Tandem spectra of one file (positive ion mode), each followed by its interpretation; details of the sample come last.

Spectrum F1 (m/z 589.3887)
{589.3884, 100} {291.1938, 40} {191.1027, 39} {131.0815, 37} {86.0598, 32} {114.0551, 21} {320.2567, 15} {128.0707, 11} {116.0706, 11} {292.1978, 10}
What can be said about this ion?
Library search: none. No formula scored well. Small ions: 131.0815 C5H11N2O2+, 128.0707 C6H10NO2+, 116.0706 C5H10NO2+, 114.0551 C5H8NO2+, 86.0598 C4H8NO+. Retention 809 s.

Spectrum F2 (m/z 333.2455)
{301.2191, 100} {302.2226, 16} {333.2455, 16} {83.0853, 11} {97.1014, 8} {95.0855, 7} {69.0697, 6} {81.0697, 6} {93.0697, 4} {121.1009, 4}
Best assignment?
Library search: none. Candidate ion formulas, none certain: C18H37O3S+ 0.75. Top candidate: [M+H]+ of C18H36O3S. Under C18H37O3S+: main product ions: 301.2191 C17H33O2S+, 97.1014 C7H13+, 95.0855 C7H11+, 93.0697 C7H9+, 83.0853 C6H11+, 81.0697 C6H9+, 69.0697 C5H9+. Mass differences fit CH4O to 301.2191. Retention 815 s.

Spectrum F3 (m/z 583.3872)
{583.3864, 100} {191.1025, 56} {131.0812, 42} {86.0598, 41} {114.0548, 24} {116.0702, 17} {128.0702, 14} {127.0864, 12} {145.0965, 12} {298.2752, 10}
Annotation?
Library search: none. No formula scored well. Small ions: 145.0965 C6H13N2O2+, 131.0812 C5H11N2O2+, 127.0864 C6H11N2O+, 116.0702 C5H10NO2+, 114.0548 C5H8NO2+, 86.0598 C4H8NO+. Retention 817 s.

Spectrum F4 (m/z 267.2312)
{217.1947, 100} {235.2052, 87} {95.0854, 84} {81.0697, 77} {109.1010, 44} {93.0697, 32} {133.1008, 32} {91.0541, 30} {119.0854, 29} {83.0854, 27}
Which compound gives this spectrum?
Ion formula C17H31O2+; adduct and structure open. Retention 829 s.
Peak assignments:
- 81.0697 C6H9+
- 83.0854 C6H11+
- 91.0541 C7H7+
- 93.0697 C7H9+
- 95.0854 C7H11+
- 109.1010 C8H13+
- 119.0854 C9H11+
- 133.1008 C10H13+
- 217.1947 C16H25+
- 235.2052 C16H27O+

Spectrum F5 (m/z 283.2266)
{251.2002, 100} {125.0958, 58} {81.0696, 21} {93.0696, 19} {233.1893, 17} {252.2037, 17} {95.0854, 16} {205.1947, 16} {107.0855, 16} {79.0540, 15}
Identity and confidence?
A weak lead: FA 16:2;O methyl ester, C17H30O3, [M+H]+. Retention 858 s.
Peak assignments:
- 79.0540 C6H7+
- 81.0696 C6H9+
- 93.0696 C7H9+
- 95.0854 C7H11+
- 107.0855 C8H11+
- 125.0958 C8H13O+
- 205.1947 C15H25+
- 233.1893 C16H25O+
- 251.2002 C16H27O2+

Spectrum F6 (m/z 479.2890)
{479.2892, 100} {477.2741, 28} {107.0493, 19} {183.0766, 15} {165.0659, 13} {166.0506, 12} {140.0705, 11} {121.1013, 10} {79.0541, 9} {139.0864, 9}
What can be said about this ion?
Ion C29H39N2O4+, likely [M+H]+ of C29H38N2O4; structure open. Retention 869 s.
Peak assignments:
- 79.0541 C6H7+
- 107.0493 C7H7O+
- 121.1013 C9H13+
- 139.0864 C7H11N2O+
- 140.0705 C7H10NO2+
- 165.0659 C8H9N2O2+
- 166.0506 C8H8NO3+
- 183.0766 C8H11N2O3+
- 479.2892 precursor
Possible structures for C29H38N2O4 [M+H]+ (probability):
- Ikarugamycin, CCC1C(C)CC2C1C=CC1C3CC=CC(=O)NCCCC4NC(=O)C(=C(O)C=CC3CC12)C4=O: 0.46
- pactamide C, CCC1CC2CC3C=CC=CC(=O)NCCCC4NC(=O)C(=C4O)C(=O)C=CC=CCC3C2C1C: 0.09
- other: 0.45

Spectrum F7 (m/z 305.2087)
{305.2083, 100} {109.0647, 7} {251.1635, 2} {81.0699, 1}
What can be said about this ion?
A weak lead: FA 16:2;O methyl ester, C17H30O3, [M+Na]+. Another ion of the same compound would help confirm this. Retention 870 s.
Peak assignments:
- 81.0699 C6H9+
- 109.0647 C7H9O+
- 305.2083 precursor

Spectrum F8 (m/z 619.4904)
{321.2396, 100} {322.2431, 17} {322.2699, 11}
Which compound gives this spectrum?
Tentative composition C36H68NaO6+. Retention 879 s.
Peak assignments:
- 321.2396 C18H34NaO3+

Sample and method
Source: Pseudoalteromonas
Acquired on: impact II
Run details: extract: fresh (wet) material; material: bacterial culture from coral isolate
MassIVE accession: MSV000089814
